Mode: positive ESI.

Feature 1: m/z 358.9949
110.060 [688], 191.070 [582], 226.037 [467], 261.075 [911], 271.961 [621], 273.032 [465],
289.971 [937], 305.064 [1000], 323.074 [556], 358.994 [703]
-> Reads as metal adduct ion. Confidence 0.50. RT = 1.3 min

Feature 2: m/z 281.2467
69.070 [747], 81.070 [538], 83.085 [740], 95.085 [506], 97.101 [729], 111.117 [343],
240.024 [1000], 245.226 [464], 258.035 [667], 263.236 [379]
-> The ion is C18H33O2+. Confidence 1.00. RT = 1.3 min.
Assigned peaks: 69.070 = C5H9+ | 81.070 = C6H9+ | 83.085 = C6H11+ | 95.085 = C7H11+ | 97.101 = C7H13+ | 111.117 = C8H15+ | 245.226 = C18H29+ loss of 2 H2O | 263.236 = C18H31O+ loss of H2O

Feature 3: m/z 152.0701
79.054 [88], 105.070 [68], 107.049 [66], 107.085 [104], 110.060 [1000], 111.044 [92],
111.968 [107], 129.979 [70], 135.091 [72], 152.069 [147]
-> [M+H]+ of C8H9NO2; best candidate, uncertain: Acetaminophen, CC(=O)Nc1ccc(O)cc1. Confidence 0.51. RT = 1.3 min.
Assigned peaks: 79.054 = C6H7+ loss of C2H3NO2 | 107.049 = C7H7O+ loss of CH3NO | 110.060 = C6H8NO+ loss of C2H2O | 111.044 = C6H7O2+ loss of C2H3N | 152.069 = C8H10NO2+ (precursor)
Possible structures for C8H9NO2 [M+H]+ (probability): Acetaminophen, CC(=O)Nc1ccc(O)cc1 0.51 | 3-Acetamidophenol, CC(=O)Nc1cccc(O)c1 0.13 | N-(6-oxocyclohexa-1,4-dien-1-yl)acetamide, CC(=O)NC1=CCC=CC1=O 0.03 | something else 0.33

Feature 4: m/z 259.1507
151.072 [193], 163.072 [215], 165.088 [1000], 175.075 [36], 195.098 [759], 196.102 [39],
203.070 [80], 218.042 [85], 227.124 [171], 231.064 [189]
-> Ion C9H19N6O3+, likely [M+H]+ of C9H18N6O3; structure open. A better scan would help confirm this. Confidence 0.79. RT = 1.3 min.
Assigned peaks: 163.072 = C6H7N6+ loss of C3H12O3 | 165.088 = C6H9N6+ loss of C3H10O3 | 195.098 = C7H11N6O+ loss of C2H8O2 | 227.124 = C8H15N6O2+ loss of CH4O
Possible structures for C9H18N6O3 [M+H]+ (probability): COCNc1nc(N)nc(N(COC)COC)n1 0.10 | COCNc1nc(NCOC)nc(NCOC)n1 0.06 | CON(C)c1nc(N(C)OC)nc(N(C)OC)n1 0.04 | something else 0.80

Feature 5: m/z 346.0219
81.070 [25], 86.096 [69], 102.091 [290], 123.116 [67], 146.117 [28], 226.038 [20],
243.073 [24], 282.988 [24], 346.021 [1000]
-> Small ions: 123.116 C9H15+, 102.091 C5H12NO+, 86.096 C5H12N+, 81.070 C6H9+. Formula: undetermined. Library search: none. RT = 1.3 min

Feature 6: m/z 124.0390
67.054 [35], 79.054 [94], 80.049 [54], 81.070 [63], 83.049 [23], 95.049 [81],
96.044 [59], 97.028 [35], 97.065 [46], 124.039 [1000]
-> The ion is C6H6NO2+. A better scan would help confirm this. RT = 1.3 min

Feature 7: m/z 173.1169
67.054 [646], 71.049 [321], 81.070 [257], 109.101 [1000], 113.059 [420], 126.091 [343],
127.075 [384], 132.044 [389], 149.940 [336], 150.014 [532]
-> Precursor loses C2H6O to 127.075, CH2O2 + H2O to 109.101. Small ions: 127.075 C7H11O2+, 126.091 C7H12NO+, 113.059 C6H9O2+, 109.101 C8H13+, 81.070 C6H9+, 71.049 C4H7O+, 67.054 C5H7+. Formula: undetermined. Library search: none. RT = 1.4 min

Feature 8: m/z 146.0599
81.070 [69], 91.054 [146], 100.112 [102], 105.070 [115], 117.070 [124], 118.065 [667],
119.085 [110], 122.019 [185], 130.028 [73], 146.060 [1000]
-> Ion formula probably C9H8NO+. Confidence 0.87. RT = 1.4 min.
Assigned peaks: 91.054 = C7H7+ loss of C2HNO | 118.065 = C8H8N+ loss of CO | 146.060 = C9H8NO+ (precursor)

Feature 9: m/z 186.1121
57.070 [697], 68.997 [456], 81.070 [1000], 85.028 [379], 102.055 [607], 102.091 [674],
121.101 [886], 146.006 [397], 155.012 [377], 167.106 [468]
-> Ion C9H16NO3+, likely [M+H]+ of C9H15NO3; structure open. Confidence 0.77. RT = 1.4 min.
Assigned peaks: 57.070 = C4H9+ | 68.997 = C3HO2+ | 81.070 = C6H9+ | 85.028 = C4H5O2+ | 102.055 = C4H8NO2+ loss of C5H8O | 102.091 = C5H12NO+ loss of C4H4O2
Possible structures for C9H15NO3 [M+H]+ (probability): CC(=O)CC(=O)NC(=O)CC(C)C (in silico) 0.07 | 2-methyl-N-(3-oxobutanoyl)butanamide, CCC(C)C(=O)NC(=O)CC(C)=O 0.06 | N-(3-oxobutanoyl)pentanamide, CCCCC(=O)NC(=O)CC(C)=O 0.04 | something else 0.83

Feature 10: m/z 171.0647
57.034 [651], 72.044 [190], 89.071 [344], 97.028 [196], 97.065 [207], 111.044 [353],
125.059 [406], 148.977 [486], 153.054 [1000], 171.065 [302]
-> Ion C8H11O4+, likely [M+H]+ of C8H10O4; structure open. Confidence 0.83. RT = 1.4 min.
Assigned peaks: 57.034 = C3H5O+ | 97.028 = C5H5O2+ loss of C3H6O2 | 97.065 = C6H9O+ loss of C2H2O3 | 111.044 = C6H7O2+ loss of C2H4O2 | 125.059 = C7H9O2+ loss of CH2O2 | 153.054 = C8H9O3+ loss of H2O | 171.065 = C8H11O4+ (precursor)

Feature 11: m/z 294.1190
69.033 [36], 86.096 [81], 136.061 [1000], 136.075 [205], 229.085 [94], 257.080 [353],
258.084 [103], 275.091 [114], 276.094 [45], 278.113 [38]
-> Ion formula probably C12H16N5O4+. Confidence 0.51. RT = 1.4 min.
Assigned peaks: 86.096 = C5H12N+ | 136.061 = C5H6N5+ | 136.075 = C8H10NO+

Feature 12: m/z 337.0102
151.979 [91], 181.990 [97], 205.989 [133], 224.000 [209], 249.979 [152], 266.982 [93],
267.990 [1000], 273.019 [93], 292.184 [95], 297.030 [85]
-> Probably not a sample metabolite as such: iron adduct ion, FeC12H13N2O6+. Confidence 0.78. RT = 1.4 min

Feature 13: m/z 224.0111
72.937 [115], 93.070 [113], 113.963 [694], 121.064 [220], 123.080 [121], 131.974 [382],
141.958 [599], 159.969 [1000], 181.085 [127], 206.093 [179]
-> Probably not a sample metabolite as such: iron adduct ion, FeC7H10N3O2+. Confidence 0.88. RT = 1.4 min

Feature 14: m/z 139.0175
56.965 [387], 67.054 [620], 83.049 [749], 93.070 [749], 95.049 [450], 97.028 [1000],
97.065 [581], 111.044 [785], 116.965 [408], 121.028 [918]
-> Formula: undetermined. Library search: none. RT = 1.4 min

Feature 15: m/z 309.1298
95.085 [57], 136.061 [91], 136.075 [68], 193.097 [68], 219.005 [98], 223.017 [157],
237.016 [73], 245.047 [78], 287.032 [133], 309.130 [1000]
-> Ion formula probably C14H22NaO6+. A better scan would help confirm this. RT = 1.5 min

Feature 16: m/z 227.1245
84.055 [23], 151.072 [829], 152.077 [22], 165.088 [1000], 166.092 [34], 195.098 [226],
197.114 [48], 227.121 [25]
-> Precursor loses CH4O to 195.098. Ranked ion formulas (unconfirmed): C10H20NaO4+ 0.12. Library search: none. RT = 1.5 min

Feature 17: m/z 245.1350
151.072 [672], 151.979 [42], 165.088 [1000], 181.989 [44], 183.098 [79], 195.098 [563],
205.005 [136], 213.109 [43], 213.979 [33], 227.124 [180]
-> Ion formula probably C8H17N6O3+. Confidence 0.70. RT = 1.5 min.
Assigned peaks: 165.088 = C6H9N6+ loss of C2H8O3 | 183.098 = C6H11N6O+ loss of C2H6O2 | 195.098 = C7H11N6O+ loss of CH6O2 | 213.109 = C7H13N6O2+ loss of CH4O | 227.124 = C8H15N6O2+ loss of H2O
Possible structures for C8H16N6O3 [M+H]+ (probability): COCNc1nc(NCO)nc(NCOC)n1 0.30 | COCN(COC)c1nc(N)nc(NCO)n1 0.18 | something else 0.52

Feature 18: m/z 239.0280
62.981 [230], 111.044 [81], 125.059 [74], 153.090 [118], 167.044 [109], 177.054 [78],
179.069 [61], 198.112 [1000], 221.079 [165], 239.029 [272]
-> Small ions: 167.044 C7H7N2O3+. Formula: undetermined. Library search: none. RT = 1.5 min

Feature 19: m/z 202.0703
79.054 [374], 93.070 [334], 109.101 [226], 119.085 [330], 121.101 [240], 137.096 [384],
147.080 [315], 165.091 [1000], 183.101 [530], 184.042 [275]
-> Ion formula probably C8H12NO5+. A better scan would help confirm this. Some main peaks are unassigned, so the spectrum may be mixed. RT = 1.5 min

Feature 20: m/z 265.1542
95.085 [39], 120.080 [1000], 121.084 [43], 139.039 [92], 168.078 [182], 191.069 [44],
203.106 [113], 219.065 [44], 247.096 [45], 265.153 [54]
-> [M+H]+ of C14H20N2O3; a weak lead is Phenylalanylvaline, CC(C)C(NC(=O)C(N)Cc1ccccc1)C(=O)O or something close to it. Confidence 0.62. RT = 1.5 min.
Assigned peaks: 120.080 = C8H10N+ | 139.039 = C7H7O3+ | 168.078 = C9H12O3+• | 191.069 = C11H11O3+ loss of C3H10N2 | 203.106 = C13H15O2+ loss of CH6N2O | 265.153 = C14H21N2O3+ (precursor)
Possible structures for C14H20N2O3 [M+H]+ (probability): Phenylalanylvaline, CC(C)C(NC(=O)C(N)Cc1ccccc1)C(=O)O 0.62 | CC(C)C(NC(=O)CNCc1ccccc1)C(=O)O 0.04 | something else 0.34

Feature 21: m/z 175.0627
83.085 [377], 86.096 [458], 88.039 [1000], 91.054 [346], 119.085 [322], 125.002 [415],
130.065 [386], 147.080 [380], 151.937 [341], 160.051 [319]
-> Small ions: 130.065 C9H8N+, 86.096 C5H12N+, 83.085 C6H11+. Formula: undetermined. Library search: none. RT = 1.5 min

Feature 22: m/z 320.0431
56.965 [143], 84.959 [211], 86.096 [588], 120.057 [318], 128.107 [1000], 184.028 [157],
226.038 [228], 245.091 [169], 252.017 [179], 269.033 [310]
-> Reads as metal adduct ion. Confidence 0.61. RT = 1.5 min

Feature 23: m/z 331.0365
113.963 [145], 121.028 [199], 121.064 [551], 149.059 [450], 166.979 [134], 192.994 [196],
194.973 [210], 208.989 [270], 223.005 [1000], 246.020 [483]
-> Reads as metal adduct ion. Confidence 0.55. RT = 1.5 min

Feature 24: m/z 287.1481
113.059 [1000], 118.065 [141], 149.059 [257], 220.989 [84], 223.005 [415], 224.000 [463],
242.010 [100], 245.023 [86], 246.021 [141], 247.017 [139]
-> Ion formula probably C14H23O6+. A better scan would help confirm this. Some main peaks are unassigned, so the spectrum may be mixed. RT = 1.5 min

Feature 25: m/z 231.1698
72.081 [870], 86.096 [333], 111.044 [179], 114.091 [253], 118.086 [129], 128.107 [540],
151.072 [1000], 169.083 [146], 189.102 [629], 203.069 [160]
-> The ion is C11H23N2O3+. A better scan would help confirm this. Confidence 0.97. RT = 1.5 min.
Assigned peaks: 72.081 = C4H10N+ | 86.096 = C5H12N+ | 111.044 = C6H7O2+ | 114.091 = C6H12NO+ | 118.086 = C5H12NO2+ | 128.107 = C7H14NO+

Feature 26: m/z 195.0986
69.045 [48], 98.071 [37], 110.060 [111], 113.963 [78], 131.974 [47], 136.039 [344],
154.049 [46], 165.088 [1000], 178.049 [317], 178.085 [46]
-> Precursor loses CH2O to 165.088. Formula: undetermined. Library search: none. RT = 1.5 min

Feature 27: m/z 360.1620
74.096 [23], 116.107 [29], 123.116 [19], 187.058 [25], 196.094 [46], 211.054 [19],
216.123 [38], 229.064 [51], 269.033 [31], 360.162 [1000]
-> The ion is C14H27NNaO8+. Another ion of the same compound would help confirm this. Confidence 0.91. RT = 1.6 min.
Assigned peaks: 74.096 = C4H12N+ | 116.107 = C6H14NO+ | 123.116 = C9H15+ | 187.058 = C6H12NaO5+ | 196.094 = C8H15NNaO3+ | 216.123 = C10H18NO4+ | 360.162 = C14H27NNaO8+ (precursor)

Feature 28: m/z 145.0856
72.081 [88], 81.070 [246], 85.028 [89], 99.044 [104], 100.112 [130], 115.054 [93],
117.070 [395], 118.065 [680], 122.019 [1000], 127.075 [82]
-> Ion C7H13O3+, likely [M+H]+ of C7H12O3; structure open. Some main peaks are unassigned, so the spectrum may be mixed. RT = 1.6 min

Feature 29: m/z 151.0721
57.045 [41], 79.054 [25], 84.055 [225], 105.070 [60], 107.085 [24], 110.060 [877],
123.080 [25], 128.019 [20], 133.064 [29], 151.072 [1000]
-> Small ions: 110.060 C6H8NO+, 84.055 C3H6N3+. Formula: undetermined. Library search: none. RT = 1.6 min

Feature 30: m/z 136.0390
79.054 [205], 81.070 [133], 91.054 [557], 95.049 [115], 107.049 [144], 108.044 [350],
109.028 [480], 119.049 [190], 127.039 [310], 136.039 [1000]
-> The ion is C7H6NO2+. RT = 1.6 min

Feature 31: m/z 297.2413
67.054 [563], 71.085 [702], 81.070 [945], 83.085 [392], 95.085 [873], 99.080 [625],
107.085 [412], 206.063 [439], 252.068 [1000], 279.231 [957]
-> The ion is C18H33O3+. Confidence 1.00. RT = 1.6 min.
Assigned peaks: 67.054 = C5H7+ | 71.085 = C5H11+ | 81.070 = C6H9+ | 83.085 = C6H11+ | 95.085 = C7H11+ | 99.080 = C6H11O+ | 107.085 = C8H11+ | 279.231 = C18H31O2+ loss of H2O

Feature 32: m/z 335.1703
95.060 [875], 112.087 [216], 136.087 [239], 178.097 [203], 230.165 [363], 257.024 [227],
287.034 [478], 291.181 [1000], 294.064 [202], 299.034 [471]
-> Precursor loses CO2 to 291.181. Small ions: 136.087 C7H10N3+, 112.087 C5H10N3+, 95.060 C5H7N2+. Formula: undetermined. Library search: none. RT = 1.6 min

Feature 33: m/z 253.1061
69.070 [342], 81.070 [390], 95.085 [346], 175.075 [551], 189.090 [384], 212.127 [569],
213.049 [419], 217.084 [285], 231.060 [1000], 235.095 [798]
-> Precursor loses H2O to 235.095, 2 H2O to 217.084, CH2O2 + H2O to 189.090. Small ions: 95.085 C7H11+, 81.070 C6H9+, 69.070 C5H9+. Formula: undetermined. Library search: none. RT = 1.7 min

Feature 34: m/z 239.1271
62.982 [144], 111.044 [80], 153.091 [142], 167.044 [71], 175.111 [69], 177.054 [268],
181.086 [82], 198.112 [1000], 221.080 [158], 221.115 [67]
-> Ion C13H19O4+, likely [M+H]+ of C13H18O4; structure open. Some main peaks are unassigned, so the spectrum may be mixed. RT = 1.7 min

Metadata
Source: Alternaria
Mass spectrometer: Q Exactive
Study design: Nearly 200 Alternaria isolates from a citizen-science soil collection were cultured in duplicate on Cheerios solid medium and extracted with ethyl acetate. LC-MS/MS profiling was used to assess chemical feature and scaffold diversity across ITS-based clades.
Extract: ethyl acetate
Method: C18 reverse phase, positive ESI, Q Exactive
Time: 3 weeks
Material: fungal culture extract
Study: Chemical and Genetic Fungal Diversity
MassIVE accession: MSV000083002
